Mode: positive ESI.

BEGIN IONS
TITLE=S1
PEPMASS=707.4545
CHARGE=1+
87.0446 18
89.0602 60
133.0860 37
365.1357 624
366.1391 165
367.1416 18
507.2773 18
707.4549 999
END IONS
Tentatively CCCCCCCCCCCC(=O)OCCOCCOCCOCCOCCOCCOCCOCCOCCOCCOCCO or a related isomer (C34H68O13, [M+Na]+). Another ion of the same compound would help confirm this. (p = 0.69). tR 322 s.
Peak assignments: 89.0602 = C4H9O2+; 707.4549 = precursor

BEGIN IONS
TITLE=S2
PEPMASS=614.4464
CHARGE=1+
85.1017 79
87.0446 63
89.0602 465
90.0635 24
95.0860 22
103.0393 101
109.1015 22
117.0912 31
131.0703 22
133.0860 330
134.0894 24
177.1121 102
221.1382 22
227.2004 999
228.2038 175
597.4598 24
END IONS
Tentatively CCCCCCCCCCCC(=O)OCCOCCOCCOCCOCCOCCOCCOCCOCCO or a related isomer (C30H60O11, [M+NH4]+). Class: Fatty Acyls. (p = 0.69). tR 328 s.
Chance of each structure for C30H60O11 [M+NH4]+: 69% CCCCCCCCCCCC(=O)OCCOCCOCCOCCOCCOCCOCCOCCOCCO; 31% not listed
Peak assignments: 85.1017 = C6H13+; 87.0446 = C4H7O2+; 89.0602 = C4H9O2+; 103.0393 = C4H7O3+; 177.1121 = C8H17O4+; 227.2004 = C14H27O2+

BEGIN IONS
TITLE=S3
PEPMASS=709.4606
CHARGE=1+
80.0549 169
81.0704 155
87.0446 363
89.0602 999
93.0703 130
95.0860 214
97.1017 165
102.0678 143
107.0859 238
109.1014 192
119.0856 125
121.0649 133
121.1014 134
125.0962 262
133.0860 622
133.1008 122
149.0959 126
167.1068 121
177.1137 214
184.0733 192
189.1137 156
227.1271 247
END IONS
Fragments with one fitting formula: 125.0962 C8H13O+, 121.1014 C9H13+, 121.0649 C8H9O+, 119.0856 C9H11+, 109.1014 C8H13+, 107.0859 C8H11+, 97.1017 C7H13+, 95.0860 C7H11+, 93.0703 C7H9+, 89.0602 C4H9O2+, 87.0446 C4H7O2+, 81.0704 C6H9+. Often a marker: 89.0602 (polyethylene glycol unit); isomers are possible. No confident formula. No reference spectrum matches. tR 313 s.

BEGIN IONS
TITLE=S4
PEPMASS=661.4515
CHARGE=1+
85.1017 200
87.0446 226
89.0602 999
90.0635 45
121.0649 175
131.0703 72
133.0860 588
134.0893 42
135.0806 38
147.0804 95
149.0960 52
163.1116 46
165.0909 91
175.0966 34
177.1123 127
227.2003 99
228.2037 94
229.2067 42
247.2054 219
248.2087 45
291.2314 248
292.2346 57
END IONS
Tentatively CCCCCCCCCc1ccc(OCCOCCOCCOCCOCCOCCOCCOCCOCCOCCO)cc1 or a related isomer (C35H64O11, [M+H]+). Class: Phenol ethers. (p = 0.52). tR 323 s.
Chance of each structure for C35H64O11 [M+H]+: 28% CCCCCCCCCc1ccc(OCCOCCOCCOCCOCCOCCOCCOCCOCCOCCO)cc1; 7% CC(C)C(C)CC(C)(C)c1ccc(OCCOCCOCCOCCOCCOCCOCCOCCOCCOCCO)cc1; 3% CCCCCCC(C)(C)c1ccc(OCCOCCOCCOCCOCCOCCOCCOCCOCCOCCO)cc1; 3% CCC(C)CCC(CC)c1ccc(OCCOCCOCCOCCOCCOCCOCCOCCOCCOCCO)cc1; 3% CC(C)CCCCCCc1ccc(OCCOCCOCCOCCOCCOCCOCCOCCOCCOCCO)cc1; 56% not listed
Peak assignments: 85.1017 = C6H13+; 87.0446 = C4H7O2+; 89.0602 = C4H9O2+; 121.0649 = C8H9O+; 131.0703 = C6H11O3+; 147.0804 = C10H11O+; 149.0960 = C10H13O+; 163.1116 = C11H15O+; 165.0909 = C10H13O2+; 177.1123 = C8H17O4+; 227.2003 = C14H27O2+; 247.2054 = C17H27O+; 291.2314 = C19H31O2+

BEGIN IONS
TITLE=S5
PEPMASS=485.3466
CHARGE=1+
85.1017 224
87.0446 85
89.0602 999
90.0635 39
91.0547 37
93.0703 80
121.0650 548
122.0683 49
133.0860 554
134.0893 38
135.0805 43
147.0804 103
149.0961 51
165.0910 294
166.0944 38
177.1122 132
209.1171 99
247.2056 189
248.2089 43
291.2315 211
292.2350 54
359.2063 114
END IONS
Tentatively CCCCCCCCCc1ccc(OCCOCCOCCOCCOCCOCCO)cc1 or a related isomer (C27H48O7, [M+H]+). Class: Benzene and substituted derivatives. (p = 0.51). tR 327 s.
Chance of each structure for C27H48O7 [M+H]+: 12% CCCCCCCCCc1ccc(OCCOCCOCCOCCOCCOCCO)cc1; 12% CCCCCCC(C)(C)c1ccc(OCCOCCOCCOCCOCCOCCO)cc1; 76% not listed
Peak assignments: 85.1017 = C6H13+; 87.0446 = C4H7O2+; 93.0703 = C7H9+; 121.0650 = C8H9O+; 135.0805 = C9H11O+; 147.0804 = C10H11O+; 149.0961 = C10H13O+; 165.0910 = C10H13O2+; 209.1171 = C12H17O3+; 247.2056 = C17H27O+; 291.2315 = C19H31O2+; 359.2063 = C18H31O7+

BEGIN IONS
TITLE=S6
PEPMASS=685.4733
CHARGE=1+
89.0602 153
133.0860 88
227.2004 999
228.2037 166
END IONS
[M+H]+ of C34H68O13; probably CCCCCCCCCCCC(=O)OCCOCCOCCOCCOCCOCCOCCOCCOCCOCCOCCO or a near isomer. Class: Fatty Acyls. (p = 0.74). tR 321 s.
Chance of each structure for C34H68O13 [M+H]+: 74% CCCCCCCCCCCC(=O)OCCOCCOCCOCCOCCOCCOCCOCCOCCOCCOCCO; 26% not listed
Peak assignments: 89.0602 = C4H9O2+; 227.2004 = C14H27O2+

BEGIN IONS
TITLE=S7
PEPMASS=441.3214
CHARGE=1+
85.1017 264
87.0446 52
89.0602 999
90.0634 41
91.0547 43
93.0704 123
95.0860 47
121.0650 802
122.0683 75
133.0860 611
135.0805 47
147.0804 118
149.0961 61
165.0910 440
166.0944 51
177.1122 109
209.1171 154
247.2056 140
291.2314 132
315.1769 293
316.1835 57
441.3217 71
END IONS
Tentatively CCCCCCCCCc1ccc(OCCOCCOCCOCCOCCO)cc1 or a related isomer (C25H44O6, [M+H]+). Class: Benzene and substituted derivatives. (p = 0.51). tR 329 s.
Chance of each structure for C25H44O6 [M+H]+: 23% CCCCCCC(C)(C)c1ccc(OCCOCCOCCOCCOCCO)cc1; 22% CCCCCCCCCc1ccc(OCCOCCOCCOCCOCCO)cc1; 55% not listed
Peak assignments: 85.1017 = C6H13+; 87.0446 = C4H7O2+; 91.0547 = C7H7+; 93.0704 = C7H9+; 95.0860 = C7H11+; 121.0650 = C8H9O+; 135.0805 = C9H11O+; 147.0804 = C10H11O+; 149.0961 = C10H13O+; 165.0910 = C10H13O2+; 209.1171 = C12H17O3+; 247.2056 = C17H27O+; 291.2314 = C19H31O2+; 441.3217 = precursor

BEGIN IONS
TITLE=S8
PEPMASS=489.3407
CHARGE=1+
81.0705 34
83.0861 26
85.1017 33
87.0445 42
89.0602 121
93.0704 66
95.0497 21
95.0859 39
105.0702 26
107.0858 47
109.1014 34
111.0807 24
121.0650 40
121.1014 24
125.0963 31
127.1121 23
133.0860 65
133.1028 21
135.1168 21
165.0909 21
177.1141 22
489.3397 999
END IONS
Tentatively CCCCCCCCCCOCCOCCOCCOCCOCCOCCOCCO or a related isomer (C24H50O8, [M+Na]+). Another ion of the same compound would help confirm this. (p = 0.61). tR 316 s.
Peak assignments: 81.0705 = C6H9+; 83.0861 = C6H11+; 85.1017 = C6H13+; 87.0445 = C4H7O2+; 89.0602 = C4H9O2+; 93.0704 = C7H9+; 95.0497 = C6H7O+; 95.0859 = C7H11+; 105.0702 = C8H9+; 107.0858 = C8H11+; 109.1014 = C8H13+; 111.0807 = C7H11O+; 121.0650 = C8H9O+; 121.1014 = C9H13+; 125.0963 = C8H13O+; 127.1121 = C8H15O+; 135.1168 = C10H15+; 165.0909 = C10H13O2+; 489.3397 = precursor

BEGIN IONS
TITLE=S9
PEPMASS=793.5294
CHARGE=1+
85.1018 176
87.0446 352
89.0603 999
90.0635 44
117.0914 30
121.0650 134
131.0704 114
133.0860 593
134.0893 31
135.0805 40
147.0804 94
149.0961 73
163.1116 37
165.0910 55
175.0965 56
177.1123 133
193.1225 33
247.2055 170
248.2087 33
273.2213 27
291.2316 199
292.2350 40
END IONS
Tentatively CCCCCCCCCc1ccc(OCCOCCOCCOCCOCCOCCOCCOCCOCCOCCOCCOCCOCCO)cc1 or a related isomer (C41H76O14, [M+H]+). (p = 0.52). tR 324 s.
Chance of each structure for C41H76O14 [M+H]+: 31% CCCCCCCCCc1ccc(OCCOCCOCCOCCOCCOCCOCCOCCOCCOCCOCCOCCOCCO)cc1; 5% CCC(C)CCC(CC)c1ccc(OCCOCCOCCOCCOCCOCCOCCOCCOCCOCCOCCOCCOCCO)cc1; 3% CCCCCCC(C)(C)c1ccc(OCCOCCOCCOCCOCCOCCOCCOCCOCCOCCOCCOCCOCCO)cc1; 61% not listed
Peak assignments: 85.1018 = C6H13+; 87.0446 = C4H7O2+; 89.0603 = C4H9O2+; 121.0650 = C8H9O+; 131.0704 = C6H11O3+; 147.0804 = C10H11O+; 149.0961 = C10H13O+; 165.0910 = C10H13O2+; 175.0965 = C8H15O4+; 177.1123 = C8H17O4+; 247.2055 = C17H27O+; 291.2316 = C19H31O2+

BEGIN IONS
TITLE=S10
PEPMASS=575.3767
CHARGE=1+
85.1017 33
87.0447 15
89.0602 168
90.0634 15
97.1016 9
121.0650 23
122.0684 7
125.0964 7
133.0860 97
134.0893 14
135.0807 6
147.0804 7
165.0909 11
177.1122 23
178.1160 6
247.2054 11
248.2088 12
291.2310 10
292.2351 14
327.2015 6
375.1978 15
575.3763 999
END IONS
[M+Na]+ of C28H56O10; probably CCCCCCCCCCCC(=O)OCCOCCOCCOCCOCCOCCOCCOCCO or a near isomer. Class: Fatty Acyls. Another ion of the same compound would help confirm this. (p = 0.70). tR 325 s.
Peak assignments: 85.1017 = C6H13+; 87.0447 = C4H7O2+; 89.0602 = C4H9O2+; 97.1016 = C7H13+; 121.0650 = C8H9O+; 125.0964 = C8H13O+; 147.0804 = C10H11O+; 165.0909 = C10H13O2+; 177.1122 = C8H17O4+; 247.2054 = C17H27O+; 375.1978 = C16H32NaO8+; 575.3763 = precursor

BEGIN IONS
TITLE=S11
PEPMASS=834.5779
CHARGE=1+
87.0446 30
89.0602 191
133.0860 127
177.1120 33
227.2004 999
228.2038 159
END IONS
[M+NH4]+ of C40H80O16; probably CCCCCCCCCCCC(=O)OCCOCCOCCOCCOCCOCCOCCOCCOCCOCCOCCOCCOCCOCCO or a near isomer. Class: Fatty Acyls. (p = 0.75). tR 320 s.
Chance of each structure for C40H80O16 [M+NH4]+: 75% CCCCCCCCCCCC(=O)OCCOCCOCCOCCOCCOCCOCCOCCOCCOCCOCCOCCOCCOCCO; 25% not listed
Peak assignments: 89.0602 = C4H9O2+; 227.2004 = C14H27O2+

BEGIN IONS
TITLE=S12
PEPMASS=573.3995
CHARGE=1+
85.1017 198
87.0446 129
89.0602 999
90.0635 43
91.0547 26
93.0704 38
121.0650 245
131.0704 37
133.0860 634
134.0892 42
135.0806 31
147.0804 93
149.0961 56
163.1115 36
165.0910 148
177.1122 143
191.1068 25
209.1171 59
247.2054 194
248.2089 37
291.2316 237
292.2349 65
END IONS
Tentatively CCCCCCCCCc1ccc(OCCOCCOCCOCCOCCOCCOCCOCCO)cc1 or a related isomer (C31H56O9, [M+H]+). (p = 0.52). tR 326 s.
Chance of each structure for C31H56O9 [M+H]+: 25% CCCCCCCCCc1ccc(OCCOCCOCCOCCOCCOCCOCCOCCO)cc1; 6% CCCCCCC(C)(C)c1ccc(OCCOCCOCCOCCOCCOCCOCCOCCO)cc1; 3% CCC(C)CCC(CC)c1ccc(OCCOCCOCCOCCOCCOCCOCCOCCO)cc1; 66% not listed
Peak assignments: 85.1017 = C6H13+; 87.0446 = C4H7O2+; 121.0650 = C8H9O+; 147.0804 = C10H11O+; 149.0961 = C10H13O+; 165.0910 = C10H13O2+; 209.1171 = C12H17O3+; 247.2054 = C17H27O+; 291.2316 = C19H31O2+

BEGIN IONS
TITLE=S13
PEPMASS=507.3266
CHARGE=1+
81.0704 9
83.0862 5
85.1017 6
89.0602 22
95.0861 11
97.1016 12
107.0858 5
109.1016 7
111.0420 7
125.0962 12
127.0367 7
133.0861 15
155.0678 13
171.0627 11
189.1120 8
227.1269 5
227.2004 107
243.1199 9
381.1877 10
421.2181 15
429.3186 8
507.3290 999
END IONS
Likely formula C27H48O7 ([M+Na]+, ion C27H48NaO7+). Class: Benzene and substituted derivatives. Another ion of the same compound would help confirm this. (p = 0.89). tR 327 s.
Peak assignments: 81.0704 = C6H9+; 83.0862 = C6H11+; 85.1017 = C6H13+; 95.0861 = C7H11+; 97.1016 = C7H13+; 107.0858 = C8H11+; 109.1016 = C8H13+; 111.0420 = C4H8NaO2+; 125.0962 = C8H13O+; 127.0367 = C4H8NaO3+; 155.0678 = C6H12NaO3+; 171.0627 = C6H12NaO4+; 189.1120 = C9H17O4+; 227.1269 = C12H19O4+; 227.2004 = C14H27O2+; 243.1199 = C10H20NaO5+; 381.1877 = C18H30NaO7+; 421.2181 = C21H34NaO7+ loss of C6H14; 507.3290 = precursor

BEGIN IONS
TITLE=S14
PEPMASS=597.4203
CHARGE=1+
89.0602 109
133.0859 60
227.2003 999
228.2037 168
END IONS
[M+H]+ of C30H60O11; probably CCCCCCCCCCCC(=O)OCCOCCOCCOCCOCCOCCOCCOCCOCCO or a near isomer. Class: Fatty Acyls. (p = 0.70). tR 322 s.
Chance of each structure for C30H60O11 [M+H]+: 70% CCCCCCCCCCCC(=O)OCCOCCOCCOCCOCCOCCOCCOCCOCCO; 30% not listed
Peak assignments: 89.0602 = C4H9O2+; 227.2003 = C14H27O2+

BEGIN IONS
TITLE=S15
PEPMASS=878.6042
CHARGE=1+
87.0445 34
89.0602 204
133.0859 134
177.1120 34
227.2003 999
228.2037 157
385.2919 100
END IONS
[M+NH4]+ of C42H84O17; probably CCCCCCCCCCCC(=O)OCCOCCOCCOCCOCCOCCOCCOCCOCCOCCOCCOCCOCCOCCOCCO or a near isomer. Class: Fatty Acyls. (p = 0.75). tR 320 s.
Chance of each structure for C42H84O17 [M+NH4]+: 75% CCCCCCCCCCCC(=O)OCCOCCOCCOCCOCCOCCOCCOCCOCCOCCOCCOCCOCCOCCOCCO; 25% not listed
Peak assignments: 89.0602 = C4H9O2+; 227.2003 = C14H27O2+

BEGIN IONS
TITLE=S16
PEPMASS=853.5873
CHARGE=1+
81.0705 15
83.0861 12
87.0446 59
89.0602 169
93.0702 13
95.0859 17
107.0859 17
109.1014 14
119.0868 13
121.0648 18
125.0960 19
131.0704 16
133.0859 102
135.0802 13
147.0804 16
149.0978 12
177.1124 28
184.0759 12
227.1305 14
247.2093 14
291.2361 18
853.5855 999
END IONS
[M+Na]+ of C42H86O15, probably CC(O)COC(C)COC(C)COC(C)COC(C)COC(C)COC(C)COC(C)COC(C)COC(C)COC(C)COC(C)COC(C)COC(C)CO. Class: Organooxygen compounds. Another ion of the same compound would help confirm this. (p = 0.73). tR 317 s.
Peak assignments: 81.0705 = C6H9+; 83.0861 = C6H11+; 87.0446 = C4H7O2+; 89.0602 = C4H9O2+ from *COC(C)CO; 93.0702 = C7H9+; 95.0859 = C7H11+; 107.0859 = C8H11+; 109.1014 = C8H13+; 121.0648 = C8H9O+; 125.0960 = C8H13O+; 131.0704 = C6H11O3+; 135.0802 = C9H11O+; 147.0804 = C10H11O+; 177.1124 = C8H17O4+; 853.5855 = precursor

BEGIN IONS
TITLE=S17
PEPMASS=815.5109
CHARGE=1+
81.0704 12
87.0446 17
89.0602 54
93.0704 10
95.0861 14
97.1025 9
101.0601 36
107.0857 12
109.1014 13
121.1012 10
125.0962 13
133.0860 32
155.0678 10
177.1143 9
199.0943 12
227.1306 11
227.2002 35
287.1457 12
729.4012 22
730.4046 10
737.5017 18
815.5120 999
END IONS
Tentatively CCCCCCCCCc1ccc(OCCOCCOCCOCCOCCOCCOCCOCCOCCOCCOCCOCCOCCO)cc1 or a related isomer (C41H76O14, [M+Na]+). Another ion of the same compound would help confirm this. (p = 0.51). tR 325 s.
Peak assignments: 81.0704 = C6H9+; 87.0446 = C4H7O2+; 89.0602 = C4H9O2+; 93.0704 = C7H9+; 95.0861 = C7H11+; 101.0601 = C5H9O2+; 107.0857 = C8H11+; 109.1014 = C8H13+; 121.1012 = C9H13+; 125.0962 = C8H13O+; 155.0678 = C6H12NaO3+; 199.0943 = C8H16NaO4+; 227.2002 = C14H27O2+; 287.1457 = C12H24NaO6+; 729.4012 = C35H62NaO14+ loss of C6H14; 815.5120 = precursor

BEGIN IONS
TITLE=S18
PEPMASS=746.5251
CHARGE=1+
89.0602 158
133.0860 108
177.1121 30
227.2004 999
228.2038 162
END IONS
[M+NH4]+ of C36H72O14; probably CCCCCCCCCCCC(=O)OCCOCCOCCOCCOCCOCCOCCOCCOCCOCCOCCOCCO or a near isomer. Class: Fatty Acyls. (p = 0.71). tR 321 s.
Chance of each structure for C36H72O14 [M+NH4]+: 71% CCCCCCCCCCCC(=O)OCCOCCOCCOCCOCCOCCOCCOCCOCCOCCOCCOCCO; 29% not listed
Peak assignments: 89.0602 = C4H9O2+; 227.2004 = C14H27O2+

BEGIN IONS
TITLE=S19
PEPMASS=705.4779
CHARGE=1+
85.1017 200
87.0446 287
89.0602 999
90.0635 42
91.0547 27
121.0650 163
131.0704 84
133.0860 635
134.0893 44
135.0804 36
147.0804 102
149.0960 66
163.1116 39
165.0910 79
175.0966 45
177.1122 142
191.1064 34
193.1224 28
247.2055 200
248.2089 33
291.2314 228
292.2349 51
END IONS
Tentatively CCCCCCCCCc1ccc(OCCOCCOCCOCCOCCOCCOCCOCCOCCOCCOCCO)cc1 or a related isomer (C37H68O12, [M+H]+). Class: Phenol ethers. (p = 0.52). tR 324 s.
Chance of each structure for C37H68O12 [M+H]+: 38% CCCCCCCCCc1ccc(OCCOCCOCCOCCOCCOCCOCCOCCOCCOCCOCCO)cc1; 4% CCCCCCC(C)(C)c1ccc(OCCOCCOCCOCCOCCOCCOCCOCCOCCOCCOCCO)cc1; 3% CCC(C)CCC(CC)c1ccc(OCCOCCOCCOCCOCCOCCOCCOCCOCCOCCOCCO)cc1; 55% not listed
Peak assignments: 85.1017 = C6H13+; 87.0446 = C4H7O2+; 89.0602 = C4H9O2+; 121.0650 = C8H9O+; 131.0704 = C6H11O3+; 147.0804 = C10H11O+; 149.0960 = C10H13O+; 165.0910 = C10H13O2+; 175.0966 = C8H15O4+; 177.1122 = C8H17O4+; 247.2055 = C17H27O+; 291.2314 = C19H31O2+

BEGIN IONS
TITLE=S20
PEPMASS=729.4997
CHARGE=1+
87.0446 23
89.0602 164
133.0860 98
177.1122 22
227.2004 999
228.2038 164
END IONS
[M+H]+ of C36H72O14; probably CCCCCCCCCCCC(=O)OCCOCCOCCOCCOCCOCCOCCOCCOCCOCCOCCOCCO or a near isomer. Class: Fatty Acyls. (p = 0.74). tR 322 s.
Chance of each structure for C36H72O14 [M+H]+: 74% CCCCCCCCCCCC(=O)OCCOCCOCCOCCOCCOCCOCCOCCOCCOCCOCCOCCO; 26% not listed
Peak assignments: 89.0602 = C4H9O2+; 227.2004 = C14H27O2+

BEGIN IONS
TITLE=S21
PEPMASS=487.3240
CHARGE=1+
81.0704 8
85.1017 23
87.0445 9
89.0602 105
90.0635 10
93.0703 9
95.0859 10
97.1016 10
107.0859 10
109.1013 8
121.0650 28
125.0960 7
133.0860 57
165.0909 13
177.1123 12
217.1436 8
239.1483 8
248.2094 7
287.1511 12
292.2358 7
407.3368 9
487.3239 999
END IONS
Fragments with one fitting formula: 121.0650 C8H9O+, 109.1013 C8H13+, 107.0859 C8H11+, 97.1016 C7H13+, 95.0859 C7H11+, 93.0703 C7H9+, 89.0602 C4H9O2+, 87.0445 C4H7O2+, 85.1017 C6H13+, 81.0704 C6H9+. Often a marker: 89.0602 (polyethylene glycol unit); isomers are possible. Candidate ion formulas, none certain: C24H48NaO8+ 0.14; C26H47O8+ 0.14. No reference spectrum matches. tR 326 s.

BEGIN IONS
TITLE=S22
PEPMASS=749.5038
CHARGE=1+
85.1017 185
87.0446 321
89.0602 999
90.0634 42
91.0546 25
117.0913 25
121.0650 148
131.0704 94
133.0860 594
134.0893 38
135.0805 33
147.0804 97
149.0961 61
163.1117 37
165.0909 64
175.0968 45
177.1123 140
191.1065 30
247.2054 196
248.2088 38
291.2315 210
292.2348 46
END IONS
Tentatively CCCCCCCCCc1ccc(OCCOCCOCCOCCOCCOCCOCCOCCOCCOCCOCCOCCO)cc1 or a related isomer (C39H72O13, [M+H]+). Class: Phenol ethers. (p = 0.52). tR 323 s.
Chance of each structure for C39H72O13 [M+H]+: 38% CCCCCCCCCc1ccc(OCCOCCOCCOCCOCCOCCOCCOCCOCCOCCOCCOCCO)cc1; 62% not listed
Peak assignments: 85.1017 = C6H13+; 87.0446 = C4H7O2+; 89.0602 = C4H9O2+; 121.0650 = C8H9O+; 131.0704 = C6H11O3+; 147.0804 = C10H11O+; 149.0961 = C10H13O+; 165.0909 = C10H13O2+; 175.0968 = C8H15O4+; 177.1123 = C8H17O4+; 247.2054 = C17H27O+; 291.2315 = C19H31O2+

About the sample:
Species: Homo sapiens
MS platform: Q Exactive
Preparation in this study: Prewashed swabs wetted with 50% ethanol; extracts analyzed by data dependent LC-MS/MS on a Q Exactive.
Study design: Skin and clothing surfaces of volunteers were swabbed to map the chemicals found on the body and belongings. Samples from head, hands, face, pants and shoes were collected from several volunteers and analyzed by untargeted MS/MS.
Extract: 50% ethanol swab
Material: skin and surface swab
Title: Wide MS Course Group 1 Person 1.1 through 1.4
